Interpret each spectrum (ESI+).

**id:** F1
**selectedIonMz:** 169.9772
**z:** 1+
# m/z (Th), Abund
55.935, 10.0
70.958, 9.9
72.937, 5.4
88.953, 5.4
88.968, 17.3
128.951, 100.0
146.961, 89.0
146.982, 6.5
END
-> Reads as inorganic or metal-containing ion. (p = 0.80). tR 209 s.

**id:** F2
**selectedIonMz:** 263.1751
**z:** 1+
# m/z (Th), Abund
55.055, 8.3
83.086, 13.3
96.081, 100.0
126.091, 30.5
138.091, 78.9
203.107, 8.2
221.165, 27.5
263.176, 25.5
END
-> Ion formula probably C15H23N2O2+. (p = 0.58). tR 209 s.
Fragment ions: 55.055 C4H7+ | 83.086 C6H11+ | 96.081 C6H10N+ | 126.091 C7H12NO+ | 138.091 C8H12NO+ | 203.107 C13H15O2+ (C2H8N2 lost) | 221.165 C13H21N2O+ (C2H2O lost) | 263.176 C15H23N2O2+ (precursor)

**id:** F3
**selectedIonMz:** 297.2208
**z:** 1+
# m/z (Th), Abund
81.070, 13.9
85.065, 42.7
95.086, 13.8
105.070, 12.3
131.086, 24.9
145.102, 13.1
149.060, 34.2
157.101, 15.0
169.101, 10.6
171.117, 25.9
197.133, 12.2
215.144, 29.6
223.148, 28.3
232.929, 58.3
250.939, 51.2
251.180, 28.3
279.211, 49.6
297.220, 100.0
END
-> Ion formula probably C21H29O+. (p = 0.59). tR 210 s.
Fragment ions: 81.070 C6H9+ | 85.065 C5H9O+ | 95.086 C7H11+ | 105.070 C8H9+ | 131.086 C10H11+ | 145.102 C11H13+ | 157.101 C12H13+ | 169.101 C13H13+ | 171.117 C13H15+ | 197.133 C15H17+ | 215.144 C15H19O+ (C6H10 lost) | 223.148 C17H19+ (C4H10O lost) | 251.180 C19H23+ (C2H6O lost) | 279.211 C21H27+ (H2O lost) | 297.220 C21H29O+ (precursor)
Ranked candidates: 0.06 7-Dehydropregnenolone, CC(=O)C1CCC2C3=CC=C4CC(O)CCC4(C)C3CCC12C as [M+H-H2O]+ | 0.05 CC(=O)C1CCC2C3=CC=C4C=CCCC4(C)C3CCC12C as [M+H]+ | 0.89 something else

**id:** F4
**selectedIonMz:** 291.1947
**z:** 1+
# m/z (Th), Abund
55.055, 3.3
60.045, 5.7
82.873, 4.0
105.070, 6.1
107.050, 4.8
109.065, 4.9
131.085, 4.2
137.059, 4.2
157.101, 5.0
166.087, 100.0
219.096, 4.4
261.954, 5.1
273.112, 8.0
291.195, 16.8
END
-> Ion formula probably C18H27O3+. Much of the strong signal is not assigned to this ion. tR 211 s.

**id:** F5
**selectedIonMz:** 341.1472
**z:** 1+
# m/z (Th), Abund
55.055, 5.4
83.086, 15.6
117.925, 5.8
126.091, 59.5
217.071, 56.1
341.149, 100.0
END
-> Ion formula probably C17H22N2NaO4+. A better scan would help confirm this. (p = 0.69). tR 211 s.
Fragment ions: 55.055 C4H7+ | 83.086 C6H11+ | 126.091 C7H12NO+ | 217.071 C10H12NNaO3+• | 341.149 C17H22N2NaO4+ (precursor)

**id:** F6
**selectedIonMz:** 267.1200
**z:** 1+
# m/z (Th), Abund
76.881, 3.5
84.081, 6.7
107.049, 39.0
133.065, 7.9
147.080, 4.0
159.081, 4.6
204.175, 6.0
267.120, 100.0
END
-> Fragments with one fitting formula: 84.081 C5H10N+. Formula: undetermined. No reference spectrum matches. tR 212 s.

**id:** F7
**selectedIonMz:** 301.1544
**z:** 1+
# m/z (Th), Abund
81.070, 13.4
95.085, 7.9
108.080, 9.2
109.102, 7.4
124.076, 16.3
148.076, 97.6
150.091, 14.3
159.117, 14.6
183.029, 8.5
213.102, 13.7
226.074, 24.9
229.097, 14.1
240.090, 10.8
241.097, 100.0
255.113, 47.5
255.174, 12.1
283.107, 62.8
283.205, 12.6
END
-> Ion formula probably C17H21N2O3+. (p = 0.66). tR 212 s.
Fragment ions: 81.070 C6H9+ | 95.085 C7H11+ | 108.080 C7H10N+ | 109.102 C8H13+ | 124.076 C7H10NO+ | 148.076 C9H10NO+ | 150.091 C9H12NO+ | 159.117 C12H15+ | 213.102 C13H13N2O+ (C4H8O2 lost) | 226.074 C13H10N2O2+• | 229.097 C13H13N2O2+ (C4H8O lost) | 241.097 C14H13N2O2+ (C3H8O lost) | 255.113 C15H15N2O2+ (C2H6O lost)

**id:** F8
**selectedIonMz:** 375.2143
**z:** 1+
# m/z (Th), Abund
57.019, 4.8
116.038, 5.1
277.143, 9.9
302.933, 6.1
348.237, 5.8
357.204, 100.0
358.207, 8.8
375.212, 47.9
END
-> Tentatively Prostaglandin E2, CCCCCC(O)C=CC1C(O)CC(=O)C1CC=CCCCC(=O)O (C20H32O5, [M+Na]+). (p = 0.56). tR 213 s.
Fragment ions: 277.143 C16H21O4+ (C4H11NaO lost) | 357.204 C20H30NaO4+ (H2O lost) | 375.212 C20H32NaO5+ (precursor)
Ranked candidates for C20H32O5 [M+Na]+: 0.56 Prostaglandin E2, CCCCCC(O)C=CC1C(O)CC(=O)C1CC=CCCCC(=O)O | 0.23 PGI2, CCCCCC(O)C=CC1C(O)CC2OC(=CCCCC(=O)O)CC21 | 0.07 PGD2 (LMFA03010004), CCCCCC(O)C=CC1C(=O)CC(O)C1CC=CCCCC(=O)O | 0.14 something else

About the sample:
Source: Rattus norvegicus
MS platform: Q Exactive
Preparation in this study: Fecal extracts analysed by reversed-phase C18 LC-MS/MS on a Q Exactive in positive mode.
Run details: treatment: control diet; setting: normal light-dark cycle; material: feces
Data set: ONR Primary - Rat - fecal
